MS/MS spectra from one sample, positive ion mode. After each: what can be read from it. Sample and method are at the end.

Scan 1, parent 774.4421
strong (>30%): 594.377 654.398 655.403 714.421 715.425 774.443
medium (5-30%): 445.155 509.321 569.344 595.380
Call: Mass differences fit C2H4O2 to 714.421, C6H12O6 to 594.377. No formula scored well. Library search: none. Elutes at 2.2 min.

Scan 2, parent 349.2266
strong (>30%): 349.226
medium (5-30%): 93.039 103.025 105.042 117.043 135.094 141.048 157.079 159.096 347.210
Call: No formula scored well. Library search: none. Elutes at 2.3 min.

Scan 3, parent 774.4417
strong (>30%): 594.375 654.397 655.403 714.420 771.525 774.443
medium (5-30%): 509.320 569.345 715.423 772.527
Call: Mass differences fit C2H4O2 to 714.420, C6H12O6 to 594.375. No formula scored well. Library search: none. Elutes at 2.3 min.

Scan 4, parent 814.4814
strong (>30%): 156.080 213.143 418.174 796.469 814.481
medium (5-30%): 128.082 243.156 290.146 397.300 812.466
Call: Mass differences fit H2O to 796.469. Small ions: 128.082 C5H10N3O+. No formula scored well. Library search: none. Elutes at 2.3 min.

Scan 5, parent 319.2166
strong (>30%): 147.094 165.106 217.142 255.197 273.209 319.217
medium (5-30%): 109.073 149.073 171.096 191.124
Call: No formula scored well. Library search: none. Elutes at 2.3 min.

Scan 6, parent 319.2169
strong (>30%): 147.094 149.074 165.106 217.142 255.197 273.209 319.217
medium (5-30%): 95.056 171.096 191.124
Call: No formula scored well. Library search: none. Elutes at 2.3 min.

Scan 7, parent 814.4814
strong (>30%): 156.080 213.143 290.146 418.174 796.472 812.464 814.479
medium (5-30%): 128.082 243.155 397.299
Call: Mass differences fit H2O to 796.472. Small ions: 128.082 C5H10N3O+. No formula scored well. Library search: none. Elutes at 2.3 min.

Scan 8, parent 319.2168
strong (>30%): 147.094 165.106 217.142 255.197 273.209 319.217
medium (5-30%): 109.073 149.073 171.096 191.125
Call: No formula scored well. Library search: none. Elutes at 2.4 min.

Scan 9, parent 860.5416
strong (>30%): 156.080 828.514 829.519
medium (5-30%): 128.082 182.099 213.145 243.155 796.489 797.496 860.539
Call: Mass differences fit CH4O to 828.514. Small ions: 128.082 C5H10N3O+. No formula scored well. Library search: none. Elutes at 2.4 min.

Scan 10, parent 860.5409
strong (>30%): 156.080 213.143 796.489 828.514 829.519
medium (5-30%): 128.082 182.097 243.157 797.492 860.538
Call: Mass differences fit CH4O to 828.514. Small ions: 128.082 C5H10N3O+. No formula scored well. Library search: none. Elutes at 2.4 min.

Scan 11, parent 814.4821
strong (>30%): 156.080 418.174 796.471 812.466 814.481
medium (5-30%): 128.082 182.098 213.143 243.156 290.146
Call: Mass differences fit H2O to 796.471. Small ions: 128.082 C5H10N3O+. No formula scored well. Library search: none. Elutes at 2.4 min.

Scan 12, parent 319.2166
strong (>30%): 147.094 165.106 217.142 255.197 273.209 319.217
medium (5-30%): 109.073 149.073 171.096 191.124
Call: No formula scored well. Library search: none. Elutes at 2.4 min.

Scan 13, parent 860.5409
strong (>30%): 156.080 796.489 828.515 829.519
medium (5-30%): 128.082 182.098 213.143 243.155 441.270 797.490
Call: Mass differences fit CH4O to 828.515. Small ions: 128.082 C5H10N3O+. No formula scored well. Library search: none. Elutes at 2.4 min.

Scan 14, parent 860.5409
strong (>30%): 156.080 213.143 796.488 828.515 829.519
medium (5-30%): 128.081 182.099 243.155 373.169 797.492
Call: Mass differences fit CH4O to 828.515. Small ions: 128.081 C5H10N3O+. No formula scored well. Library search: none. Elutes at 2.5 min.

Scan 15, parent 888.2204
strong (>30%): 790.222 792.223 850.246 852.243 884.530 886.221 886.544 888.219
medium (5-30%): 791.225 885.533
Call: Mass differences fit HCl to 852.243. No formula scored well. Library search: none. Elutes at 2.5 min.

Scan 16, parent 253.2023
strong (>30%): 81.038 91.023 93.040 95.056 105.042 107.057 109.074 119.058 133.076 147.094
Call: No formula scored well. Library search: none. Elutes at 2.5 min.

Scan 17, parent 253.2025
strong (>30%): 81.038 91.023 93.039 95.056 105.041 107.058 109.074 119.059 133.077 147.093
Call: No formula scored well. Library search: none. Elutes at 2.5 min.

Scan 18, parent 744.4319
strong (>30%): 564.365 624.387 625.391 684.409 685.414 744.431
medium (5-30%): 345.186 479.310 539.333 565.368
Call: Mass differences fit C2H4O2 to 684.409, C6H12O6 to 564.365. No formula scored well. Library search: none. Elutes at 2.6 min.

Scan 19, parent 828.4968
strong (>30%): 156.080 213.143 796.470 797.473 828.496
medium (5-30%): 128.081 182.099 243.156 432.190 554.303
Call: Mass differences fit CH4O to 796.470. Small ions: 128.081 C5H10N3O+. No formula scored well. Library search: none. Elutes at 2.6 min.

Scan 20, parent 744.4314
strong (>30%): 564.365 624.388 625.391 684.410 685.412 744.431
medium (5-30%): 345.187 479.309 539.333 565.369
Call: Mass differences fit C2H4O2 to 684.410, C6H12O6 to 564.365. No formula scored well. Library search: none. Elutes at 2.6 min.

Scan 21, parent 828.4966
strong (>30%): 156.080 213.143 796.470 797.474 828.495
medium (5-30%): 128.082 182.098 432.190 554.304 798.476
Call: Mass differences fit CH4O to 796.470. Small ions: 128.082 C5H10N3O+. No formula scored well. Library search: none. Elutes at 2.6 min.

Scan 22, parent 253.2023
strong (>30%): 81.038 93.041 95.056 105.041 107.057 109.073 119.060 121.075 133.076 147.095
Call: No formula scored well. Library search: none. Elutes at 2.6 min.

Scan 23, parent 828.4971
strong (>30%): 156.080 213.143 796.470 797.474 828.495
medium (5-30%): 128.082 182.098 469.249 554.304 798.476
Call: Mass differences fit CH4O to 796.470. Small ions: 128.082 C5H10N3O+. No formula scored well. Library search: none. Elutes at 2.6 min.

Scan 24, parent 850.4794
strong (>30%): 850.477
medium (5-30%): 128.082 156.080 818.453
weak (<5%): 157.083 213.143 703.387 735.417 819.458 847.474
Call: Mass differences fit CH4O to 818.453. Small ions: 128.082 C5H10N3O+. No formula scored well. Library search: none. Elutes at 2.6 min.

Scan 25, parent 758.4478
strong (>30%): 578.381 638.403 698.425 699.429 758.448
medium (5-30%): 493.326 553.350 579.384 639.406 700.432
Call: Mass differences fit C2H4O2 to 698.425, C6H12O6 to 578.381. No formula scored well. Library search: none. Elutes at 2.7 min.

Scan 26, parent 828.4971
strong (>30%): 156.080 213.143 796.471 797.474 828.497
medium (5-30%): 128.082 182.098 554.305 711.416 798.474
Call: Mass differences fit CH4O to 796.471. Small ions: 128.082 C5H10N3O+. No formula scored well. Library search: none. Elutes at 2.7 min.

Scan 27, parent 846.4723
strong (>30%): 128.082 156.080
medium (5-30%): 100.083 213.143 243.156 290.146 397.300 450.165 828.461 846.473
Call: Mass differences fit H2O to 828.461. Small ions: 128.082 C5H10N3O+. No formula scored well. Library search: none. Elutes at 2.7 min.

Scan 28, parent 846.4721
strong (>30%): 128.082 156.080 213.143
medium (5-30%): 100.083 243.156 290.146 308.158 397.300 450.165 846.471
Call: Small ions: 128.082 C5H10N3O+. No formula scored well. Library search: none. Elutes at 2.7 min.

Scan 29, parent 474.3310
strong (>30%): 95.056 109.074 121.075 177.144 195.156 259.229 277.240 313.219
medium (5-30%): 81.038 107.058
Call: No formula scored well. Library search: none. Elutes at 2.7 min.

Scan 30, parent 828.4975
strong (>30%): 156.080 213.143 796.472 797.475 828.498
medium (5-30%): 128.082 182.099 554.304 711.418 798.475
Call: Mass differences fit CH4O to 796.472. Small ions: 128.082 C5H10N3O+. No formula scored well. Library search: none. Elutes at 2.7 min.

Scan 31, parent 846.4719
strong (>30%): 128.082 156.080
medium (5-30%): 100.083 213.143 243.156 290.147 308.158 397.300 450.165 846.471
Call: Small ions: 128.082 C5H10N3O+. No formula scored well. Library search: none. Elutes at 2.7 min.

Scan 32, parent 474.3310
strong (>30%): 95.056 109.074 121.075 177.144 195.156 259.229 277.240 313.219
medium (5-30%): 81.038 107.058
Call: No formula scored well. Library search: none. Elutes at 2.8 min.

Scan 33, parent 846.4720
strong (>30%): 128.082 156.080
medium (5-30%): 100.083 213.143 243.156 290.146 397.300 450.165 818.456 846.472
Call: Small ions: 128.082 C5H10N3O+. No formula scored well. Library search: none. Elutes at 2.8 min.

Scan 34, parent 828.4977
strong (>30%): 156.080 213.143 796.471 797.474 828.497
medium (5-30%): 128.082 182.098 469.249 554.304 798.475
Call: Mass differences fit CH4O to 796.471. Small ions: 128.082 C5H10N3O+. No formula scored well. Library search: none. Elutes at 2.8 min.

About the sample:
Sample origin: Moorena bouillonii
Instrument: impact HD
Setting: Guam
Latitude and longitude as deposited: 13.44 N, 144.64 E
Material: cyanobacterial biomass
Extract: dichloromethane-methanol (2:1)
Shrimp association: nonshrimp
Title: Moorena bouillonii extracts
